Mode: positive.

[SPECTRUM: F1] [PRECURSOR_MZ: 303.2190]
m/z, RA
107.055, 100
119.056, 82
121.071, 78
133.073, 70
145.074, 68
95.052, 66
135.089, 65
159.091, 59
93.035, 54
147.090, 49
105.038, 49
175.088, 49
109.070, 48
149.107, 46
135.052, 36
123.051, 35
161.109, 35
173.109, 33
Small ions: 159.091 C10H11N2+, 149.107 C9H13N2+. RT 6.9 min.

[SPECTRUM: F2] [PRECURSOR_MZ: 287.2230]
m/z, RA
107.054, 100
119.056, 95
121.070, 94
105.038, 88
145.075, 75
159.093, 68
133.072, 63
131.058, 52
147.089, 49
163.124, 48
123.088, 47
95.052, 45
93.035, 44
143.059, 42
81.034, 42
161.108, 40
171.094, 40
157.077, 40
Small ions: 163.124 C10H15N2+, 81.034 C5H5O+. RT 7.3 min.

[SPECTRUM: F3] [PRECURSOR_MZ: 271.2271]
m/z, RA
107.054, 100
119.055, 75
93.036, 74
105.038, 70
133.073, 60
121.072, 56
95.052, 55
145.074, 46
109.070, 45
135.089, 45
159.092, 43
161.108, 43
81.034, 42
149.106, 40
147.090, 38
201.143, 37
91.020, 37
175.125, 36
Unknown. RT 6.9 min.

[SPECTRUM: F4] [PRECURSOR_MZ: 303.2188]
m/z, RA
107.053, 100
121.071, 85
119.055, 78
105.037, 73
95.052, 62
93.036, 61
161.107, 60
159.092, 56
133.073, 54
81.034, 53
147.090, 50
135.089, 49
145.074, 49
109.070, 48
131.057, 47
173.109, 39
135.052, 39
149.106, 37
Small ions: 161.107 C10H13N2+, 159.092 C10H11N2+, 81.034 C5H5O+. RT 7.0 min.

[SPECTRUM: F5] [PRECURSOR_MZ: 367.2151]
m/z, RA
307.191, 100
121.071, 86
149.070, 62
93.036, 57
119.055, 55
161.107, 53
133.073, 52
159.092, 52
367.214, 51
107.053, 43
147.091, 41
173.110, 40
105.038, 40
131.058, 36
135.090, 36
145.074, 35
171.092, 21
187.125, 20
Small ions: 171.092 C11H11N2+, 161.107 C10H13N2+, 147.091 C9H11N2+. RT 6.6 min.

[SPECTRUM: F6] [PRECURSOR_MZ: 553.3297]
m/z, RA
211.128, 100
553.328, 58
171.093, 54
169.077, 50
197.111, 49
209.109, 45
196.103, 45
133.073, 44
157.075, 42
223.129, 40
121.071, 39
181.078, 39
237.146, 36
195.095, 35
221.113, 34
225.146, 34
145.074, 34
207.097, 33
Small ions: 157.075 C10H9N2+. RT 6.8 min.

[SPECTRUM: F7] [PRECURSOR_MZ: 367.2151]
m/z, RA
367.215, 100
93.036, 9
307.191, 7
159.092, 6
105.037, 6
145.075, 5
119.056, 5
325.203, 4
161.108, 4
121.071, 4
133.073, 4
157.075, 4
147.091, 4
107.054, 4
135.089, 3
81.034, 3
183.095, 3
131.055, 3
Mass differences fit C2H2O to 325.203. RT 6.6 min.

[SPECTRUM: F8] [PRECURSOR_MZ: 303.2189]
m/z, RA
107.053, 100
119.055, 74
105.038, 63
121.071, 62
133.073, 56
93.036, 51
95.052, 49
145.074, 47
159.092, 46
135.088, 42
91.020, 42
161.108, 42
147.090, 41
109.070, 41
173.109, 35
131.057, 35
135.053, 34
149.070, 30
Small ions: 161.108 C10H13N2+, 159.092 C10H11N2+. RT 7.1 min.

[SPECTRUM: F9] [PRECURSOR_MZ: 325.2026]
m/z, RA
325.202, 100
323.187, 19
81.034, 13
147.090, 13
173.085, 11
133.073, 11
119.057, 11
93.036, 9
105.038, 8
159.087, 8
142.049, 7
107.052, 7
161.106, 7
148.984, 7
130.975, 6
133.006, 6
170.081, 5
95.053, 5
Small ions: 81.034 C5H5O+. RT 7.6 min.

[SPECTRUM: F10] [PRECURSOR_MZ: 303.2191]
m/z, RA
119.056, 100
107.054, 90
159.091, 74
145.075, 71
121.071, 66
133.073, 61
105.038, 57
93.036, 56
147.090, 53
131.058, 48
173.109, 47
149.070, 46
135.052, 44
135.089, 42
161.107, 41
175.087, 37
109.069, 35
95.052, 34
Small ions: 161.107 C10H13N2+, 159.091 C10H11N2+. RT 6.8 min.

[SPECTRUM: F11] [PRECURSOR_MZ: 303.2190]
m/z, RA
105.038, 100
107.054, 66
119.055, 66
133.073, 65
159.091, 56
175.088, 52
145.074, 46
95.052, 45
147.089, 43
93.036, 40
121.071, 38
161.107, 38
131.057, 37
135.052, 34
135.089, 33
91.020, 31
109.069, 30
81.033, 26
Small ions: 161.107 C10H13N2+, 159.091 C10H11N2+, 81.033 C5H5O+. RT 6.7 min.

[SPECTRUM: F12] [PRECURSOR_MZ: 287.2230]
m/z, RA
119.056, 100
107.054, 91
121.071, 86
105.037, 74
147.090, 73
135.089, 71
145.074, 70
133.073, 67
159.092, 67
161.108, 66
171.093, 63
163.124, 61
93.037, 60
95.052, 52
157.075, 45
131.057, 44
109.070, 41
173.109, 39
Small ions: 161.108 C10H13N2+, 159.092 C10H11N2+. RT 7.3 min.

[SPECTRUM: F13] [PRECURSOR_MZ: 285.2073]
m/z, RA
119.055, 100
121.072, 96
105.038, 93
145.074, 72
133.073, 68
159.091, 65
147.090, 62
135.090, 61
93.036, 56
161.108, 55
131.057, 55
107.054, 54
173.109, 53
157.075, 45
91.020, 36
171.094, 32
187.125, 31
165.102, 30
Small ions: 161.108 C10H13N2+, 159.091 C10H11N2+, 157.075 C10H9N2+. RT 6.6 min.

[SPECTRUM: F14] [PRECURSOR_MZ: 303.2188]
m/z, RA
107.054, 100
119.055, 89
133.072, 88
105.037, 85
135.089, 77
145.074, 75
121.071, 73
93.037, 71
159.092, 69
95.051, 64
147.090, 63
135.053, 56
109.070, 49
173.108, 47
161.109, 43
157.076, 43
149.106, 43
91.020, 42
Small ions: 159.092 C10H11N2+, 157.076 C10H9N2+. RT 6.8 min.

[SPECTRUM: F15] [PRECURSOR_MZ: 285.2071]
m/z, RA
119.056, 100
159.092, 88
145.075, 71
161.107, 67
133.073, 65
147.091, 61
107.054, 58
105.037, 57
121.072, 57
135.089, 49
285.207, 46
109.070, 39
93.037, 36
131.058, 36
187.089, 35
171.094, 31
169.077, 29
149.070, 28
Small ions: 161.107 C10H13N2+, 159.092 C10H11N2+. RT 6.6 min.

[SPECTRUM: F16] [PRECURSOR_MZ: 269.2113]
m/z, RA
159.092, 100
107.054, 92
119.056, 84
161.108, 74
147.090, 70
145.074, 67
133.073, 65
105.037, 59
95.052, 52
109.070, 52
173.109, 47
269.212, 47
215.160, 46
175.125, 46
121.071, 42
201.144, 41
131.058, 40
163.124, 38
Not annotated. RT 7.5 min.

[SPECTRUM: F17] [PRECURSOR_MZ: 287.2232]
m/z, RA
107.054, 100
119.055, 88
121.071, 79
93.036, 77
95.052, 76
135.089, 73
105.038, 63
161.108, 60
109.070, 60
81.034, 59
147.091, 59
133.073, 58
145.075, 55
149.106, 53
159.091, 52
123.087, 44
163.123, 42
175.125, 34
Small ions: 161.108 C10H13N2+, 159.091 C10H11N2+, 81.034 C5H5O+. RT 7.5 min.

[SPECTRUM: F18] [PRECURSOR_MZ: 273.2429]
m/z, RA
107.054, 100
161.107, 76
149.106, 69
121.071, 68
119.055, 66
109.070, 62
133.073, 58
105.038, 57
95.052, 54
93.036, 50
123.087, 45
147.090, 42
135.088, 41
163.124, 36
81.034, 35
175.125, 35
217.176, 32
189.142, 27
Unknown. RT 7.4 min.

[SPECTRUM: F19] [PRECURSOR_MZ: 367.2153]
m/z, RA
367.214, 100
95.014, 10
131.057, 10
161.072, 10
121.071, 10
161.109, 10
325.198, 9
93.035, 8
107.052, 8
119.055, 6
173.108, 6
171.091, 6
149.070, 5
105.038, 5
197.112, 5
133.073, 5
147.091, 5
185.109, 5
Small ions: 171.091 C11H11N2+. RT 6.7 min.

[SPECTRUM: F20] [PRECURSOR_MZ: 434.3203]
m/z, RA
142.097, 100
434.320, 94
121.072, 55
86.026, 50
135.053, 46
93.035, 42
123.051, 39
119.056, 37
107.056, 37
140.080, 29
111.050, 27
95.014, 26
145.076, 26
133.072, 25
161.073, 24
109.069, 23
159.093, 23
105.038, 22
Small ions: 145.076 C9H9N2+. RT 7.0 min.

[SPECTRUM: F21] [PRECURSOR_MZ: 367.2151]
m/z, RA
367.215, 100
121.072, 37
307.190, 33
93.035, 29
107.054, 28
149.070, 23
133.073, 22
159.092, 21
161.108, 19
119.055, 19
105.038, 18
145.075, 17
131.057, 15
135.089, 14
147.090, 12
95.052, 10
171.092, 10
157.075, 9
Small ions: 171.092 C11H11N2+, 159.092 C10H11N2+, 157.075 C10H9N2+. RT 6.6 min.

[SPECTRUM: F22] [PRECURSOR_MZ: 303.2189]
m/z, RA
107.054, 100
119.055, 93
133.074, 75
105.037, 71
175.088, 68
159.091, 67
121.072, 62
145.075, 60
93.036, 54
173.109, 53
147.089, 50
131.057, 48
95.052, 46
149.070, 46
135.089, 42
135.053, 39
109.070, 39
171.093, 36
Small ions: 159.091 C10H11N2+. RT 6.7 min.

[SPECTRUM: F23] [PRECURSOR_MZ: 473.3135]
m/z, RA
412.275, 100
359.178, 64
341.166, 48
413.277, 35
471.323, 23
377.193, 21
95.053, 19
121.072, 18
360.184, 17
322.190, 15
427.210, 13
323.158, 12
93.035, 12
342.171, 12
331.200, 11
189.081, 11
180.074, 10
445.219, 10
Unassigned. RT 7.1 min.

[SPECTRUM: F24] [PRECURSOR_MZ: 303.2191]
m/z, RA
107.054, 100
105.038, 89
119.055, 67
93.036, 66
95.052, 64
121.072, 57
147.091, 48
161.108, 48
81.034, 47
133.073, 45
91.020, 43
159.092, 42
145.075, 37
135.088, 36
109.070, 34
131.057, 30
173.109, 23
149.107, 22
Small ions: 161.108 C10H13N2+, 159.092 C10H11N2+, 81.034 C5H5O+. RT 7.1 min.

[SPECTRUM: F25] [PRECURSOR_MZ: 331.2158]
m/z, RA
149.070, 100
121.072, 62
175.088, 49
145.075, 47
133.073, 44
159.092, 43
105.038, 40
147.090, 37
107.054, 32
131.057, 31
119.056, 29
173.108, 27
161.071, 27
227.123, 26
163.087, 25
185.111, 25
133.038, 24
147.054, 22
Small ions: 159.092 C10H11N2+. RT 6.5 min.

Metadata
Species: Sarcophyton glaucum
Instrument: maXis
Sample: material: soft coral tissue, dried; method: C18 reverse phase, ESI positive, maXis; genotype: clade F; latitude and longitude as deposited: 7.18 N, 134.36 E; extract: dichloromethane-methanol (1:1)
Dataset: Sarcophyton coral samples from Palau
Keywords: coral
